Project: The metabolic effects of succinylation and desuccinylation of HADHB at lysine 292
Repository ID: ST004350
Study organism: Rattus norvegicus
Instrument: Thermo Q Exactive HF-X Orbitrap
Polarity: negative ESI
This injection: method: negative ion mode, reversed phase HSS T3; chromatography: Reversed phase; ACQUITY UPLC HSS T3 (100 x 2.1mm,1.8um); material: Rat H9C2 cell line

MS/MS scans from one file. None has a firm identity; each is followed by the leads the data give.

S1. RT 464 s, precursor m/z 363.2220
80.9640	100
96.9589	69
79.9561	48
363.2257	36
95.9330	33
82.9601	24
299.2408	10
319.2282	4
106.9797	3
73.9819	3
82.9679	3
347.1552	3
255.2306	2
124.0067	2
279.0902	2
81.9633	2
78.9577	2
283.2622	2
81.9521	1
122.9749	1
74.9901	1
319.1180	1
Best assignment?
Likely formula C18H36O5S ([M-H]-, ion C18H35O5S-).
Chance of each structure for C18H36O5S [M-H]-: 2-hydroxy-3-oxooctadecane-2-sulfonic acid, CCCCCCCCCCCCCCCC(=O)C(C)(O)S(=O)(=O)O: 11% | CCCCCCCCCCCCCCCC(=O)C(O)CS(=O)(=O)O (in silico): 5% | 2-sulfooctadecanoic acid, CCCCCCCCCCCCCCCCC(C(=O)O)S(=O)(=O)O: 4% | not listed: 80%
Assigned peaks: 96.9589 HO4S- | 80.9640 HO3S-

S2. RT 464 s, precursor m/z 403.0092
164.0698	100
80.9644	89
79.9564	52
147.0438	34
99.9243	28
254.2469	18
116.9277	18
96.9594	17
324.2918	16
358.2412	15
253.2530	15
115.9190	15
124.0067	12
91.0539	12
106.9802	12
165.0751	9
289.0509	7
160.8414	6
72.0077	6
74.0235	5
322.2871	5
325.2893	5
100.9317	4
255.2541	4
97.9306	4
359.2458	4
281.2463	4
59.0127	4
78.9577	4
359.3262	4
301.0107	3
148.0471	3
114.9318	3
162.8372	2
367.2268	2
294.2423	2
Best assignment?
Low-mass fragments fit 91.0539 C7H7-, 74.0235 C2H4NO2-.

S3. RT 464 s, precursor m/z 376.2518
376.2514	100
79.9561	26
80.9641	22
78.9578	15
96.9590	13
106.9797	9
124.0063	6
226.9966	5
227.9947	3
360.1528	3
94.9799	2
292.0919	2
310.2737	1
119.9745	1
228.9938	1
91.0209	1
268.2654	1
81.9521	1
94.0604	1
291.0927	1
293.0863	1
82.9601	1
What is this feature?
Likely formula C19H39NO4S ([M-H]-, ion C19H38NO4S-).
Chance of each structure for C19H39NO4S [M-H]-: 2-(heptadecanoylamino)ethanesulfonic acid, CCCCCCCCCCCCCCCCC(=O)NCCS(=O)(=O)O: 19% | not listed: 81%
Assigned peaks: 376.2514 C19H38NO4S- (precursor) | 310.2737 C19H36NO2- | 124.0063 C2H6NO3S- | 119.9745 C2H2NO3S- | 106.9797 C2H3O3S- | 96.9590 HO4S- | 94.9799 CH3O3S- | 80.9641 HO3S-

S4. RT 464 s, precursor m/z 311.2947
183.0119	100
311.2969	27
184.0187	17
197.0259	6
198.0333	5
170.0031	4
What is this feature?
Tentative composition C20H39O2-.

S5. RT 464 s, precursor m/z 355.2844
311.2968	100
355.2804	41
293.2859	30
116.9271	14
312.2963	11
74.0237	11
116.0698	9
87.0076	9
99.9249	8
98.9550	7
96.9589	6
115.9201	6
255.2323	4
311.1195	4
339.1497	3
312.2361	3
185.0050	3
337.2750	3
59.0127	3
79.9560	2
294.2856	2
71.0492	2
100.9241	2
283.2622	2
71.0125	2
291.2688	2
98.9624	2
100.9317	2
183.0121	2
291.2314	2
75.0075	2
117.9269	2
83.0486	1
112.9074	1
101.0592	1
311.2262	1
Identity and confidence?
Likely formula C21H40O4 ([M-H]-, ion C21H39O4-).

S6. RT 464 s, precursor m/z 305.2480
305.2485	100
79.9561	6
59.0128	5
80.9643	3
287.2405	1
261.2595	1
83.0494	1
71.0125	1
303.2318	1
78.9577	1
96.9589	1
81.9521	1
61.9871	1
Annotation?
Low-mass fragments fit 83.0494 C5H7O-, 59.0128 C2H3O2-.

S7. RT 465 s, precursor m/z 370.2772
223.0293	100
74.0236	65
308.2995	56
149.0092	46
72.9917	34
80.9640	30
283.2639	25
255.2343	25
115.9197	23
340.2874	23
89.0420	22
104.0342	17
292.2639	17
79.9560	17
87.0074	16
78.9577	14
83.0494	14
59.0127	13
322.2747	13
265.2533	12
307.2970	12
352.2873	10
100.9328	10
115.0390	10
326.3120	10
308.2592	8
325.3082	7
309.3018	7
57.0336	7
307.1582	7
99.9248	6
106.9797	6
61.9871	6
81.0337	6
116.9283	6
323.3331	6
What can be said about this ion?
Low-mass fragments fit 115.0390 C5H7O3-, 104.0342 C3H6NO3-, 87.0074 C3H3O3-, 83.0494 C5H7O-, 74.0236 C2H4NO2-, 59.0127 C2H3O2-, 57.0336 C3H5O-.

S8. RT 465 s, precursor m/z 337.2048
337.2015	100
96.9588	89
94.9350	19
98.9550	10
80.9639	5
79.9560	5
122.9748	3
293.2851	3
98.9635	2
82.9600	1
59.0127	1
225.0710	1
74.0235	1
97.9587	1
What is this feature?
[M-H]- of C16H34O5S; probably 2-tetradecoxyethyl hydrogen sulfate, CCCCCCCCCCCCCCOCCOS(=O)(=O)O or a near isomer. Class: Organic sulfuric acids and derivatives.
Chance of each structure for C16H34O5S [M-H]-: 2-tetradecoxyethyl hydrogen sulfate, CCCCCCCCCCCCCCOCCOS(=O)(=O)O: 76% | not listed: 24%
Assigned peaks: 337.2015 C16H33O5S- (precursor) | 96.9588 HO4S- | 80.9639 HO3S-
